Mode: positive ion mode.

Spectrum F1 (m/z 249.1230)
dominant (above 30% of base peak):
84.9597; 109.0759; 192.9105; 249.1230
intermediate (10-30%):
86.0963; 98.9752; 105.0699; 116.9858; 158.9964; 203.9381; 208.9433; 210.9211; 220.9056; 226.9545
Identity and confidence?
Best ion formula, uncertain: C13H17N2O3+. Retention 105 s.

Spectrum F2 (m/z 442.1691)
dominant (above 30% of base peak):
442.1675 [C19H25N5NaO6+ (precursor)]
intermediate (10-30%):
70.0654 [C4H8N+]; 73.0286 [C3H5O2+]; 89.0596 [C4H9O2+]; 133.0858; 238.1054
minor (below 10%):
72.0811 [C4H10N+]; 86.0964 [C5H12N+]; 187.1072 [C8H15N2O3+]; 194.0778; 214.1435 [C11H20NO3+]; 226.0684; 231.0983; 296.1081 [C10H17N4NaO5+•]
Annotation?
Best ion formula, uncertain: C19H25N5NaO6+. Another ion of the same compound would help confirm this. Retention 106 s.

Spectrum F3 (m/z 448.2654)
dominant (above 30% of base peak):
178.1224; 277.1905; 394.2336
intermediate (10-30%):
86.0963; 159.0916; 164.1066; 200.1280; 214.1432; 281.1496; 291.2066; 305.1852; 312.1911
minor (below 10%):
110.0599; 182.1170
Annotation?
Mass differences fit 3 H2O to 394.2336. Small ions: 159.0916 C10H11N2+, 86.0963 C5H12N+. Possible markers: 159.0916 (tryptophan immonium), 86.0963 (leucine or isoleucine immonium). Retention 107 s.

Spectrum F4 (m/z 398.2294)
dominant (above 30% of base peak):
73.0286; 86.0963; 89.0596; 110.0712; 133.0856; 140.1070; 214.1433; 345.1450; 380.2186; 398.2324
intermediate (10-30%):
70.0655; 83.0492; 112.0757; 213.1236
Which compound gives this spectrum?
Mass differences fit H2O to 380.2186. Small ions: 140.1070 C8H14NO+, 89.0596 C4H9O2+, 86.0963 C5H12N+, 73.0286 C3H5O2+, 70.0655 C4H8N+. Possible markers: 89.0596 (polyethylene glycol unit), 86.0963 (leucine or isoleucine immonium), 70.0655 (proline immonium). Tentative formulas, best first: C19H32N3O6+, score 0.11. Retention 110 s.

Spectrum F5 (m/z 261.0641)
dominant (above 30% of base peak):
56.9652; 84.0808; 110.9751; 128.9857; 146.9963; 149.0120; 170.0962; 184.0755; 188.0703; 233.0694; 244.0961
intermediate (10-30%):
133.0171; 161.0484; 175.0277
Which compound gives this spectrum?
Mass differences fit CO to 233.0694. Small ions: 84.0808 C5H10N+. Possible markers: 84.0808 (lysine or pipecolate immonium). Retention 111 s.

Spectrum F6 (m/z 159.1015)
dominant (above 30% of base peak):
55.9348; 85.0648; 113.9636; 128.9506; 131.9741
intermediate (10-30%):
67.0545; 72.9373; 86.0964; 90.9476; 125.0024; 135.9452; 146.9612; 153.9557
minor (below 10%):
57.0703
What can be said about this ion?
Small ions: 86.0964 C5H12N+, 67.0545 C5H7+, 57.0703 C4H9+. Retention 112 s.

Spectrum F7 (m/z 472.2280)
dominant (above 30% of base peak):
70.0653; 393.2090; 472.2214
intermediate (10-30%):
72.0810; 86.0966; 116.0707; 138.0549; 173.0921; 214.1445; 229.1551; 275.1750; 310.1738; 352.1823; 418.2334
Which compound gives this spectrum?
Small ions: 116.0707 C5H10NO2+, 86.0966 C5H12N+, 72.0810 C4H10N+, 70.0653 C4H8N+. Possible markers: 86.0966 (leucine or isoleucine immonium), 70.0653 (proline immonium). Retention 118 s.

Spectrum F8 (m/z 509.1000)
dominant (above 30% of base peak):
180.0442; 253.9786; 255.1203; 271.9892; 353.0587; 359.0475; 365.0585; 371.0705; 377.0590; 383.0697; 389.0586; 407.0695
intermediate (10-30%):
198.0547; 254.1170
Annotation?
Mass differences fit C5H8O4 to 377.0590. Tentative formulas, best first: C25H21N2O8S+, score 0.30. Retention 131 s.

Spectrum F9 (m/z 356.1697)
dominant (above 30% of base peak):
211.1438; 320.1486 [C17H22NO5+ loss of 2 H2O]; 338.1591 [C17H24NO6+ loss of H2O]
intermediate (10-30%):
107.0490 [C7H7O+]; 122.0600 [C7H8NO+]; 128.0704 [C6H10NO2+]; 136.0756 [C8H10NO+]; 151.0752 [C9H11O2+]; 193.0856 [C11H13O3+ loss of C6H13NO4]; 196.0965 [C10H14NO3+ loss of C7H12O4]; 264.1225 [C14H18NO4+ loss of C3H8O3]; 283.1642
minor (below 10%):
140.0704 [C7H10NO2+]; 356.1702 [C17H26NO7+ (precursor)]
Which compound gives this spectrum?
Ion C17H26NO7+, likely [M+H]+ of C17H25NO7; structure open. Retention 134 s.

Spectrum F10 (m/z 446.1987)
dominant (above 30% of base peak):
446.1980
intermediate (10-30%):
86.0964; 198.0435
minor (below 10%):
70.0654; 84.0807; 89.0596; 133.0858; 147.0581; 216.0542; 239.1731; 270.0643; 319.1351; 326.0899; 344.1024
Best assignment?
Small ions: 89.0596 C4H9O2+, 86.0964 C5H12N+, 84.0807 C5H10N+, 70.0654 C4H8N+. Possible markers: 89.0596 (polyethylene glycol unit), 86.0964 (leucine or isoleucine immonium), 84.0807 (lysine or pipecolate immonium). Retention 138 s.

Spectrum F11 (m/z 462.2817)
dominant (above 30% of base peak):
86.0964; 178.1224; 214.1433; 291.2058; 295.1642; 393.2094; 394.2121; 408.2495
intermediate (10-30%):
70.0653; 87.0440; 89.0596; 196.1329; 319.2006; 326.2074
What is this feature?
Mass differences fit 3 H2O to 408.2495. Small ions: 89.0596 C4H9O2+, 87.0440 C4H7O2+, 86.0964 C5H12N+, 70.0653 C4H8N+. Possible markers: 89.0596 (polyethylene glycol unit), 86.0964 (leucine or isoleucine immonium), 70.0653 (proline immonium). Retention 142 s.

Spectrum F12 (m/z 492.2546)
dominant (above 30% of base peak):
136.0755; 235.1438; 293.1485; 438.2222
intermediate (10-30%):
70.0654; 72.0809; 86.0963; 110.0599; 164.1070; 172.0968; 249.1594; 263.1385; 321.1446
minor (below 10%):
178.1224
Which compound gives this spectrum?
Mass differences fit 3 H2O to 438.2222. Small ions: 86.0963 C5H12N+, 72.0809 C4H10N+, 70.0654 C4H8N+. Retention 147 s.

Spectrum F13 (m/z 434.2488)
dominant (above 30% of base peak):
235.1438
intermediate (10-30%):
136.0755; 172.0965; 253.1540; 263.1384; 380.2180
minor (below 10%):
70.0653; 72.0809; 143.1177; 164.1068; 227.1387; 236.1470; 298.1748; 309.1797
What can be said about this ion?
Mass differences fit 3 H2O to 380.2180. Small ions: 72.0809 C4H10N+, 70.0653 C4H8N+. Retention 148 s.

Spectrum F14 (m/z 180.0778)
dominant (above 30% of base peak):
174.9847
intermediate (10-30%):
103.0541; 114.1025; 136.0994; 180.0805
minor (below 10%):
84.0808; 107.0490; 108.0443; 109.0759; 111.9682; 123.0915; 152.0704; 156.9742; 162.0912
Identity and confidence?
Small ions: 109.0759 C6H9N2+, 103.0541 C8H7+, 84.0808 C5H10N+. Retention 151 s.

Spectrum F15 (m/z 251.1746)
dominant (above 30% of base peak):
251.1749 [C14H23N2O2+ (precursor)]
intermediate (10-30%):
70.0653 [C4H8N+ loss of C10H15NO2]; 72.0809 [C4H10N+ loss of C10H13NO2]; 84.0808 [C5H10N+ loss of C9H13NO2]; 86.0964 [C5H12N+ loss of C9H11NO2]; 87.0440 [C4H7O2+ loss of C10H16N2]; 89.0596; 101.0596 [C5H9O2+ loss of C9H14N2]; 144.0806; 177.1385 [C11H17N2+ loss of C3H6O2]; 204.1381 [C13H18NO+ loss of CH5NO]
minor (below 10%):
109.0760 [C6H9N2+ loss of C8H14O2]; 120.0805 [C8H10N+ loss of C6H13NO2]; 163.0862 [C9H11N2O+ loss of C5H12O]
Which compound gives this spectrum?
Ion C14H23N2O2+, likely [M+H]+ of C14H22N2O2; structure open. A better scan would help confirm this. Retention 151 s.

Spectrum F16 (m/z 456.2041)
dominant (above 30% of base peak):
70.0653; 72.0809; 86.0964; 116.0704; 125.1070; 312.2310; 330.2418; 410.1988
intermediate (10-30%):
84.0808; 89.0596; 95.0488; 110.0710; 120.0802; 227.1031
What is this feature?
Mass differences fit CH2O2 to 410.1988. Small ions: 125.1070 C7H13N2+, 120.0802 C8H10N+, 116.0704 C5H10NO2+, 110.0710 C5H8N3+, 89.0596 C4H9O2+, 86.0964 C5H12N+, 84.0808 C5H10N+, 72.0809 C4H10N+, 70.0653 C4H8N+. Possible markers: 120.0802 (phenylalanine immonium), 110.0710 (histidine immonium), 89.0596 (polyethylene glycol unit). Tentative formulas, best first: C23H30N5O3S+, score 0.10. Retention 153 s.

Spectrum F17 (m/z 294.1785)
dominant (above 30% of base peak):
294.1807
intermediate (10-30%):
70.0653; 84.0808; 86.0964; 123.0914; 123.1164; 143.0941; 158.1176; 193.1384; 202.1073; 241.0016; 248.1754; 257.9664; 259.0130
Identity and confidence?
Small ions: 158.1176 C8H16NO2+, 123.1164 C9H15+, 123.0914 C7H11N2+, 86.0964 C5H12N+, 84.0808 C5H10N+, 70.0653 C4H8N+. Possible markers: 86.0964 (leucine or isoleucine immonium), 84.0808 (lysine or pipecolate immonium), 70.0653 (proline immonium). Retention 154 s.

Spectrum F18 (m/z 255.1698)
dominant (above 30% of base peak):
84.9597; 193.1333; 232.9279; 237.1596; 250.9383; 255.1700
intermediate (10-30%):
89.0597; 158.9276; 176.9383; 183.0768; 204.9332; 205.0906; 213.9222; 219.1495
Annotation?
Best ion formula, uncertain: C13H23N2O3+. This spectrum alone may not be enough to confirm it. Retention 158 s.

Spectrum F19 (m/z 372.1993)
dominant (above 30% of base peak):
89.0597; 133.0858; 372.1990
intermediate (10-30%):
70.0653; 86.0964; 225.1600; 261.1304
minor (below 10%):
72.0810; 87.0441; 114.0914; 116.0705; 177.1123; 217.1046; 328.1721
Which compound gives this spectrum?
Small ions: 116.0705 C5H10NO2+, 114.0914 C6H12NO+, 89.0597 C4H9O2+, 87.0441 C4H7O2+, 86.0964 C5H12N+, 72.0810 C4H10N+, 70.0653 C4H8N+. Possible markers: 89.0597 (polyethylene glycol unit), 86.0964 (leucine or isoleucine immonium), 70.0653 (proline immonium). Retention 160 s.

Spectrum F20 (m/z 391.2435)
dominant (above 30% of base peak):
149.0233 [C8H5O3+]; 178.1225 [C11H16NO+]; 245.1281; 337.2117 [C18H29N2O4+ loss of 3 H2O]
intermediate (10-30%):
70.0654 [C4H8N+]; 86.0964 [C5H12N+]; 180.1382 [C11H18NO+]; 196.1328 [C11H18NO2+ loss of C7H17NO5]; 214.1432 [C11H20NO3+ loss of C7H15NO4]; 317.1486
minor (below 10%):
95.0491 [C6H7O+]; 110.0600 [C6H8NO+]; 116.0706 [C5H10NO2+]; 338.2133
What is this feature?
Ion C18H35N2O7+, likely [M+H]+ of C18H34N2O7; structure open. Retention 161 s.

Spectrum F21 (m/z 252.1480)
dominant (above 30% of base peak):
144.0807 [C10H10N+ loss of C6H8N2]
minor (below 10%):
56.9652; 89.0596; 111.0417; 120.0471; 145.0841; 163.0610; 185.0739; 193.0649; 202.0930; 207.0871; 211.0984; 229.1001; 252.1490 [C16H18N3+ (precursor)]
Best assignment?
Best ion formula, uncertain: C16H18N3+. Retention 162 s.

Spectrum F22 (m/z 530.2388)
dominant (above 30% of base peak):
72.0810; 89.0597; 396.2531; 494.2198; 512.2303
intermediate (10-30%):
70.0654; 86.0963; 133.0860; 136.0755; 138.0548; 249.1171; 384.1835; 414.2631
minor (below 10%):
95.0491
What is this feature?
Mass differences fit H2O to 512.2303, 2 H2O to 494.2198, C6H10O4 to 384.1835. Small ions: 89.0597 C4H9O2+, 86.0963 C5H12N+, 72.0810 C4H10N+, 70.0654 C4H8N+. Possible markers: 89.0597 (polyethylene glycol unit), 86.0963 (leucine or isoleucine immonium), 70.0654 (proline immonium). Tentative formulas, best first: C23H41NNaO9S+, score 0.39; C25H40NO9S+, score 0.20. Retention 163 s.

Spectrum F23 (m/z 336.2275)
dominant (above 30% of base peak):
72.0810 [C4H10N+]; 123.0915 [C7H11N2+]; 336.2277 [C18H30N3O3+ (precursor)]
intermediate (10-30%):
69.0701 [C5H9+]; 116.0705 [C5H10NO2+]; 118.0861 [C5H12NO2+]
minor (below 10%):
55.0547; 70.0653; 86.0964; 98.0599 [C5H8NO+]; 126.0912; 142.1224; 168.1381 [C10H18NO+ loss of C8H12N2O2]; 232.1181
Which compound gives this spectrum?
Best ion formula, uncertain: C18H30N3O3+. Retention 168 s.

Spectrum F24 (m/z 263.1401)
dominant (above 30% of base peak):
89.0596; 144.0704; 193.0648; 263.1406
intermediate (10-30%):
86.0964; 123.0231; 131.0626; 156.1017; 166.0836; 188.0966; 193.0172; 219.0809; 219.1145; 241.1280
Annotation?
Small ions: 89.0596 C4H9O2+, 86.0964 C5H12N+. Possible markers: 89.0596 (polyethylene glycol unit), 86.0964 (leucine or isoleucine immonium). Tentative formulas, best first: C11H23N2O3S+, score 0.10. Retention 171 s.

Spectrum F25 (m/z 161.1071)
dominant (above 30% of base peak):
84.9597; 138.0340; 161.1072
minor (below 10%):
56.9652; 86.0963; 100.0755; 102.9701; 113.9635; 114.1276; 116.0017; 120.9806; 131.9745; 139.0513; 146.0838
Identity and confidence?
Best ion formula, uncertain: C10H13N2+. This spectrum alone may not be enough to confirm it. Retention 180 s.

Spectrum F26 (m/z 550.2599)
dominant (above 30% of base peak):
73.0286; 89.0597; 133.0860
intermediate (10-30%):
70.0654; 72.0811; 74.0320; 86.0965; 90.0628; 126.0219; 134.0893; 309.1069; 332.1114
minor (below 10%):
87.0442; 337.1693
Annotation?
Small ions: 89.0597 C4H9O2+, 87.0442 C4H7O2+, 86.0965 C5H12N+, 73.0286 C3H5O2+, 72.0811 C4H10N+, 70.0654 C4H8N+. Possible markers: 89.0597 (polyethylene glycol unit), 86.0965 (leucine or isoleucine immonium), 70.0654 (proline immonium). Retention 186 s.

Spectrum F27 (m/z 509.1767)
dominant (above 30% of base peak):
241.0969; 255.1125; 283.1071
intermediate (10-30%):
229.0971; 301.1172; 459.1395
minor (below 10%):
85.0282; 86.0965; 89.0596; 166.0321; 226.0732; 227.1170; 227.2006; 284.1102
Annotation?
Small ions: 89.0596 C4H9O2+, 86.0965 C5H12N+, 85.0282 C4H5O2+. Tentative formulas, best first: C23H29N2O11+, score 0.12. Retention 192 s.

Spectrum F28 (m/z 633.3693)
dominant (above 30% of base peak):
87.0441 [C4H7O2+]; 89.0597 [C4H9O2+]
intermediate (10-30%):
73.0287 [C3H5O2+]; 115.0753 [C6H11O2+]; 133.0859
minor (below 10%):
70.0654; 73.0651; 81.0335; 113.0597 [C6H9O2+]; 131.0704 [C6H11O3+]; 173.0913; 177.1123 [C8H17O4+]; 301.1162; 447.3486
What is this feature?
Best ion formula, uncertain: C28H57O15+. Retention 205 s.
Candidates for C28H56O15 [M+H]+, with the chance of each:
0.35 CC(=O)OCCOCCOCCOCCOCCOCCOCCOCCOCCOCCOCCOCCOCCO
0.19 COC(=O)CCOCCOCCOCCOCCOCCOCCOCCOCCOCCOCCOCCOCCO
0.46 not listed

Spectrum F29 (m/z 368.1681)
dominant (above 30% of base peak):
368.1678 [C16H27NNaO7+ (precursor)]
intermediate (10-30%):
167.0679 [C7H12NaO3+]; 224.0893 [C9H15NNaO4+ loss of C7H12O3]; 350.1579 [C16H25NNaO6+ loss of H2O]
minor (below 10%):
70.0656 [C4H8N+]; 81.0701 [C6H9+]; 86.0964 [C5H12N+]; 87.0440 [C4H7O2+]; 89.0596 [C4H9O2+]; 144.0808 [C10H10N+]; 196.0950 [C8H15NNaO3+ loss of C8H12O4]; 206.0788 [C9H13NNaO3+ loss of C7H14O4]; 237.1593; 322.1261 [C14H21NNaO6+ loss of C2H6O]
Which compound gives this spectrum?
Ion C16H27NNaO7+, likely [M+Na]+ of C16H27NO7; structure open. A better scan would help confirm this. Retention 208 s.

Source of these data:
Organism: Homo sapiens
MS platform: Q Exactive
Study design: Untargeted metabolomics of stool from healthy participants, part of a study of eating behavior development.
Run details: extract: ethanol-water (9:1); material: stool; clinical group: healthy; method: C18 RP-UHPLC, Q Exactive, positive mode
Title: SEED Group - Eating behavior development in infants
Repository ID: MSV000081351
